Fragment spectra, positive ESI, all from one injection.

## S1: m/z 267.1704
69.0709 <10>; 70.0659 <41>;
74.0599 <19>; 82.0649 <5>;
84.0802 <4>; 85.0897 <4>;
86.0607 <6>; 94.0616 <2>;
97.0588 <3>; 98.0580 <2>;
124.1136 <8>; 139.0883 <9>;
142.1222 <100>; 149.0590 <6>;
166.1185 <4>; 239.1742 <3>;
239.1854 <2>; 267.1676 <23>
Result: Likely formula C14H22N2O3 ([M+H]+, ion C14H23N2O3+). Class: Carboxylic acids and derivatives. RT 12.4 min.
Annotated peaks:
  m/z 69.0709 C5H9+
  m/z 70.0659 C4H8N+
  m/z 74.0599 C3H8NO+
  m/z 82.0649 C5H8N+
  m/z 84.0802 C5H10N+
  m/z 86.0607 C4H8NO+
  m/z 142.1222 C8H16NO+
  m/z 149.0590 C9H9O2+
  m/z 267.1676 C14H23N2O3+ (precursor)

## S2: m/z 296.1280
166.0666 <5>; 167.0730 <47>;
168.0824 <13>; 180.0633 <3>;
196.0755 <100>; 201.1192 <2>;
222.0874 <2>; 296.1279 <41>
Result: Best ion formula, uncertain: C18H18NO3+. RT 12.4 min.
Annotated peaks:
  m/z 167.0730 C12H9N+•
  m/z 196.0755 C13H10NO+
  m/z 296.1279 C18H18NO3+ (precursor)

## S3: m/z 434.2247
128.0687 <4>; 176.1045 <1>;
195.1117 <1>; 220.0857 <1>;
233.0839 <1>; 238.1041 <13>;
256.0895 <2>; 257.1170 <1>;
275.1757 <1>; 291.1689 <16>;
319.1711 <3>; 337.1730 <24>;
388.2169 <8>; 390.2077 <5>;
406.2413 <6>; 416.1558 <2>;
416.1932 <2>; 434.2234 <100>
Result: No formula scored well. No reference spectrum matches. RT 12.4 min.

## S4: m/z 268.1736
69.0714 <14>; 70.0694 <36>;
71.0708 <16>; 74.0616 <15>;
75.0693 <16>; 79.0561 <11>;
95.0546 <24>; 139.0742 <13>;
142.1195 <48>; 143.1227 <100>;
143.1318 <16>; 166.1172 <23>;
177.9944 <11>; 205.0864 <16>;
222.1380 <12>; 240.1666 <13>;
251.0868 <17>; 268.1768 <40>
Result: Best ion formula, uncertain: C14H23N2O3+. What was isolated is the M+1 isotope of that ion. RT 12.4 min.

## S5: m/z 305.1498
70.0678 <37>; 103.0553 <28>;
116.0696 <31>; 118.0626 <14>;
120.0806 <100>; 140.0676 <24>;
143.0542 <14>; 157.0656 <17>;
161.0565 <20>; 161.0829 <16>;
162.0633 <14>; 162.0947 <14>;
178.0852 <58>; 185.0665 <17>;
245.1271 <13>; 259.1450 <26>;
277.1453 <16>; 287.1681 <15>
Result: Likely formula C16H20N2O4 ([M+H]+, ion C16H21N2O4+). RT 12.4 min.
Ranked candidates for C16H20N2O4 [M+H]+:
  C=CCC(NC(=O)C(Cc1ccccc1)NC(C)=O)C(=O)O: 0.09
  CC(=O)NC(Cc1ccccc1)C(=O)N1CCCC1C(=O)O: 0.08
  C=CCC(NC(C)=O)C(=O)NC(Cc1ccccc1)C(=O)O: 0.03
  none of these: 0.80
Annotated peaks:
  m/z 103.0553 C8H7+
  m/z 120.0806 C8H10N+
  m/z 157.0656 C11H9O+
  m/z 161.0565 C5H9N2O4+
  m/z 161.0829 C10H11NO+•
  m/z 245.1271 C14H17N2O2+
  m/z 259.1450 C15H19N2O2+

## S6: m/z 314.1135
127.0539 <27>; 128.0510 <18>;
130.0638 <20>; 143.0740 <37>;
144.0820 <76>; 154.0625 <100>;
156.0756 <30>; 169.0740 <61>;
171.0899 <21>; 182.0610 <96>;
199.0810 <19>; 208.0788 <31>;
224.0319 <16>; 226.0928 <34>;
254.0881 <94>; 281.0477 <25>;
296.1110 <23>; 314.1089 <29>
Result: Likely formula C16H15N3O4 ([M+H]+, ion C16H16N3O4+). RT 12.4 min.
Ranked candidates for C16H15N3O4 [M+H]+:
  O=C(O)CC1NC(=O)C2Cc3c([nH]c4ccccc34)CN2C1=O: 0.25
  O=C(O)CN1CC(=O)N2Cc3[nH]c4ccccc4c3CC2C1=O: 0.04
  none of these: 0.71
Annotated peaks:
  m/z 127.0539 C10H7+
  m/z 143.0740 C10H9N+•
  m/z 144.0820 C10H10N+
  m/z 154.0625 C8H10O3+•
  m/z 169.0740 C8H11NO3+•
  m/z 182.0610 C12H8NO+

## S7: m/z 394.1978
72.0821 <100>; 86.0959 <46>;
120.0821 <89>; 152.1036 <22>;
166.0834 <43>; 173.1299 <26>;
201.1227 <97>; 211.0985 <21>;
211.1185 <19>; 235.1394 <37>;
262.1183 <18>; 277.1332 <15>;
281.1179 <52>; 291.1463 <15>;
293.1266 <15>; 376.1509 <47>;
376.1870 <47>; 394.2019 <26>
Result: Best ion formula, uncertain: C19H28N3O6+. RT 12.4 min.
Annotated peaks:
  m/z 86.0959 C5H12N+
  m/z 120.0821 C8H10N+
  m/z 152.1036 C4H14N3O3+
  m/z 166.0834 C4H12N3O4+
  m/z 173.1299 C8H17N2O2+
  m/z 201.1227 C9H17N2O3+
  m/z 211.0985 C14H13NO+•
  m/z 211.1185 C8H19O6+
  m/z 262.1183 C13H16N3O3+
  m/z 277.1332 C18H17N2O+
  m/z 281.1179 C18H17O3+
  m/z 291.1463 C16H21NO4+•
  m/z 293.1266 C15H19NO5+•
  m/z 376.1870 C19H26N3O5+
  m/z 394.2019 C19H28N3O6+ (precursor)

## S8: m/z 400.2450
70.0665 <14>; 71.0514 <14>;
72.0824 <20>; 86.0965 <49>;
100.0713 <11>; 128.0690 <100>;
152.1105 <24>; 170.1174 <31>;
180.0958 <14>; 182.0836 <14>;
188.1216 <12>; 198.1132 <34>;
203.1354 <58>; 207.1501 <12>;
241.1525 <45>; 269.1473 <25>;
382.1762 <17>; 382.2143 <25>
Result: Fragments with one fitting formula: 86.0965 C5H12N+. Possible markers: 86.0965 (leucine or isoleucine immonium). No formula scored well. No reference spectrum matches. RT 12.4 min.

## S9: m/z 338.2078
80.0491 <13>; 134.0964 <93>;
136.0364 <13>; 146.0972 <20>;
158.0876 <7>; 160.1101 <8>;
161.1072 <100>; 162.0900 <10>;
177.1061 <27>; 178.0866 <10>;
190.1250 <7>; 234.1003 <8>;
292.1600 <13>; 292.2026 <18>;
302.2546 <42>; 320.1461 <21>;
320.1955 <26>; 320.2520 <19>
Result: Best ion formula, uncertain: C17H28N3O4+. RT 12.4 min.
Annotated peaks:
  m/z 80.0491 C5H6N+
  m/z 134.0964 C9H12N+
  m/z 146.0972 C10H12N+
  m/z 161.1072 C10H13N2+
  m/z 178.0866 C10H12NO2+
  m/z 292.2026 C16H26N3O2+
  m/z 320.1955 C17H26N3O3+

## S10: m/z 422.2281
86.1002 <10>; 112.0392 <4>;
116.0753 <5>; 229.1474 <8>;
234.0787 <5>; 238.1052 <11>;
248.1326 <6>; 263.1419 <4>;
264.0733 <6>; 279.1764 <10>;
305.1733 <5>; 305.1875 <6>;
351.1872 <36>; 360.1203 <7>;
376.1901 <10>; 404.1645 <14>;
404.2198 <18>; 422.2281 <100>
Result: Neutral losses: H2O to 404.2198. Fragments with one fitting formula: 112.0392 C5H6NO2+. No formula scored well. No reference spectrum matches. RT 12.4 min.

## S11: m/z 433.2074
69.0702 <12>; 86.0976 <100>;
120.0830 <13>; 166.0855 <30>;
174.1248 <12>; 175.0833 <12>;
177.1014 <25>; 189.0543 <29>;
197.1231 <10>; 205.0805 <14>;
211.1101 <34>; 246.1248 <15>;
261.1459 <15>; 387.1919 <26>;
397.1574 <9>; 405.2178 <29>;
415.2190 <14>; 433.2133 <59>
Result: Fragments with one fitting formula: 86.0976 C5H12N+, 69.0702 C5H9+. Possible markers: 86.0976 (leucine or isoleucine immonium). No formula scored well. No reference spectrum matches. RT 12.4 min.

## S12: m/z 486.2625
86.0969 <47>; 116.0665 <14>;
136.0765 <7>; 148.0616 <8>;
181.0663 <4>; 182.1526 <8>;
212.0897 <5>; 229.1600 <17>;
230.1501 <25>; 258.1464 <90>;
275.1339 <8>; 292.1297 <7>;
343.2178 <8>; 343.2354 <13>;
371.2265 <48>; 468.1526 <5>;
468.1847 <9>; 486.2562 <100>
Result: Fragments with one fitting formula: 136.0765 C8H10NO+, 86.0969 C5H12N+. Possible markers: 86.0969 (leucine or isoleucine immonium). Formula candidates: C23H40N3O6S+ (83% of fragment height). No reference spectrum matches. RT 12.4 min.

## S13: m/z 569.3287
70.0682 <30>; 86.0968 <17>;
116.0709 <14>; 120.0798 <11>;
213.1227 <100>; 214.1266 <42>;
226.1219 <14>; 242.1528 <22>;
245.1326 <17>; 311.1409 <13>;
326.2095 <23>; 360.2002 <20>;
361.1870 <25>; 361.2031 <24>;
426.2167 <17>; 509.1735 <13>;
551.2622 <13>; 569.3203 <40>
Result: Fragments with one fitting formula: 116.0709 C5H10NO2+, 86.0968 C5H12N+. Possible markers: 86.0968 (leucine or isoleucine immonium). No formula scored well. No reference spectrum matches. RT 12.4 min.

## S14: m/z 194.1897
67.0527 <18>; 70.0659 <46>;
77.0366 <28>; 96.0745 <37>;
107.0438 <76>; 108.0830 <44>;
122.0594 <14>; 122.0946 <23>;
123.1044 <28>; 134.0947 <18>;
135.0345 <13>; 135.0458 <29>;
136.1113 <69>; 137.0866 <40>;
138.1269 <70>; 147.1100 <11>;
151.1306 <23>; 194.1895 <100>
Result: Best ion formula, uncertain: C13H24N+. RT 12.4 min.

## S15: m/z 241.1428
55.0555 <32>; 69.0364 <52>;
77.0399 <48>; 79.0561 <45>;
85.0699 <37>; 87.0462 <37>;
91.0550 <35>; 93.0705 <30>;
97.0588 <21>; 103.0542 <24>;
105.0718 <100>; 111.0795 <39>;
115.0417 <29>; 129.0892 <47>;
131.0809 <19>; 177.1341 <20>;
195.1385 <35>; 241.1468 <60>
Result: Best ion formula, uncertain: C13H21O4+. This spectrum alone may not be enough to confirm it. Much of the strong signal is not assigned to this ion. RT 12.4 min.

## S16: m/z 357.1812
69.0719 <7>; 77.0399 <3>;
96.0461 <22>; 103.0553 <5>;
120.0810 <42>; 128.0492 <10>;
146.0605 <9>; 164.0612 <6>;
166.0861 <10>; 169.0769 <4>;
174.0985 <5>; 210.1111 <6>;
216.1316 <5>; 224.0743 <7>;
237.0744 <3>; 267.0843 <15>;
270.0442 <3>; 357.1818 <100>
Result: Best ion formula, uncertain: C20H25N2O4+. RT 12.4 min.
Annotated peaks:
  m/z 103.0553 C8H7+
  m/z 120.0810 C8H10N+
  m/z 128.0492 C9H6N+
  m/z 146.0605 C9H8NO+
  m/z 164.0612 C13H8+•
  m/z 166.0861 C9H12NO2+
  m/z 169.0769 C11H9N2+
  m/z 357.1818 C20H25N2O4+ (precursor)

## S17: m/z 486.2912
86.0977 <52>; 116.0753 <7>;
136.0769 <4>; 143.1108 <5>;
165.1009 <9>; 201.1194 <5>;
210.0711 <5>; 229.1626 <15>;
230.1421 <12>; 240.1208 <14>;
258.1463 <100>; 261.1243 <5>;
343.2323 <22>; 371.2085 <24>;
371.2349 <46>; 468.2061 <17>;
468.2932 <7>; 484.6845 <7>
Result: Best ion formula, uncertain: C22H40N5O7+. RT 12.5 min.
Annotated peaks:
  m/z 210.0711 C5H12N3O6+
  m/z 230.1421 C14H18N2O+•
  m/z 258.1463 C11H20N3O4+
  m/z 261.1243 C14H17N2O3+
  m/z 343.2323 C16H31N4O4+

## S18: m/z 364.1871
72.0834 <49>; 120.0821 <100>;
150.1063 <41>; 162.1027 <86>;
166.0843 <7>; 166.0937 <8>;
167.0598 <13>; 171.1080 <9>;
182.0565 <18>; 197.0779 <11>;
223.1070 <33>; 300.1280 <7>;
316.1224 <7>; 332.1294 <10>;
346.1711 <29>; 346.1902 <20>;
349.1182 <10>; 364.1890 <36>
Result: Best ion formula, uncertain: C18H26N3O5+. RT 12.5 min.

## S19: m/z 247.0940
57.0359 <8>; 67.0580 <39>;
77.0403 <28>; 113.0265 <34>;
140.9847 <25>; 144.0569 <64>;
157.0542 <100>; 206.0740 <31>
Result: Best ion formula, uncertain: C12H16NaO4+. RT 12.5 min.

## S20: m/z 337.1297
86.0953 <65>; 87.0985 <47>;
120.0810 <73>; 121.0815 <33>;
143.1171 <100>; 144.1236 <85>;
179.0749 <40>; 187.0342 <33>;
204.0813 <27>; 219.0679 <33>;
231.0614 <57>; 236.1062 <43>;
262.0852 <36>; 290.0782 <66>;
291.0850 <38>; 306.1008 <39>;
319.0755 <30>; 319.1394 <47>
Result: Fragments with one fitting formula: 144.1236 C5H14N5+, 120.0810 C8H10N+. Possible markers: 120.0810 (phenylalanine immonium). No formula scored well. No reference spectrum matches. RT 12.5 min.

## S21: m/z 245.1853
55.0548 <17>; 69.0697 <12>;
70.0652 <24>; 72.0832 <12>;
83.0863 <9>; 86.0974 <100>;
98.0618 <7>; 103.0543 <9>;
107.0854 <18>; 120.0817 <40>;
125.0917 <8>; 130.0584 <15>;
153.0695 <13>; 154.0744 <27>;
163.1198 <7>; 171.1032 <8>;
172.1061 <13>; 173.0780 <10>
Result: Likely formula C12H24N2O3 ([M+H]+, ion C12H25N2O3+). Class: Carboxylic acids and derivatives. RT 12.5 min.
Annotated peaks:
  m/z 55.0548 C4H7+
  m/z 69.0697 C5H9+
  m/z 70.0652 C4H8N+
  m/z 83.0863 C6H11+
  m/z 86.0974 C5H12N+
  m/z 103.0543 C8H7+
  m/z 107.0854 C8H11+
  m/z 120.0817 C8H10N+

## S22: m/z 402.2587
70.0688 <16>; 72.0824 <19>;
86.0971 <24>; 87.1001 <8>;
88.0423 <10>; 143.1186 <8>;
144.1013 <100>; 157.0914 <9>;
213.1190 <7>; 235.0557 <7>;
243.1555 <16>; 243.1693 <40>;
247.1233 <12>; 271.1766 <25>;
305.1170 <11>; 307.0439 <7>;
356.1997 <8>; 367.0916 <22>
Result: Fragments with one fitting formula: 143.1186 C7H15N2O+, 86.0971 C5H12N+. Possible markers: 86.0971 (leucine or isoleucine immonium). No formula scored well. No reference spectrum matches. RT 12.5 min.

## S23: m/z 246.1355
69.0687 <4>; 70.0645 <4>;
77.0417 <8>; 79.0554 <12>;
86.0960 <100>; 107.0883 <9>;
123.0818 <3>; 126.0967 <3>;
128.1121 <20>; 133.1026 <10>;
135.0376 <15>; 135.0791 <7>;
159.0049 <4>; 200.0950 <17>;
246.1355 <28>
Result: Neutral losses: C2H6O to 200.0950. Fragments with one fitting formula: 86.0960 C5H12N+, 79.0554 C6H7+. Possible markers: 86.0960 (leucine or isoleucine immonium). No formula scored well. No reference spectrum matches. RT 12.5 min.

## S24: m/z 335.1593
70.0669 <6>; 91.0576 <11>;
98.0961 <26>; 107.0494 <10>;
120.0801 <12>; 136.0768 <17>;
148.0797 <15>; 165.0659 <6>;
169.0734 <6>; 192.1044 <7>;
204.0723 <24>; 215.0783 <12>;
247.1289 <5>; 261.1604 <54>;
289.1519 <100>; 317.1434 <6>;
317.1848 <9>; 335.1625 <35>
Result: Likely formula C17H22N2O5 ([M+H]+, ion C17H23N2O5+). RT 12.5 min.

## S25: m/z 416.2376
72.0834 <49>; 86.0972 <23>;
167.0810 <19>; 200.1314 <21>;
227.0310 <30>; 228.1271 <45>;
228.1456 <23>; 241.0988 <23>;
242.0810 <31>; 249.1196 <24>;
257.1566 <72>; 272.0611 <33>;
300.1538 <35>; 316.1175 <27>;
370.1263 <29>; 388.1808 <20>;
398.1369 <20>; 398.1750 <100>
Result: Fragments with one fitting formula: 86.0972 C5H12N+. Possible markers: 86.0972 (leucine or isoleucine immonium). No formula scored well. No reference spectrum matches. RT 12.5 min.

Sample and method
Source given for the study: vinegar
Mass spectrometer: Agilent 5977B,  TripleTOF5600
Material: commercial vinegar
Dataset: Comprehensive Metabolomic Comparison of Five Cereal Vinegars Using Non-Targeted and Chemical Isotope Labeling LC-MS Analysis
Keywords: GC-MS, LC-MS
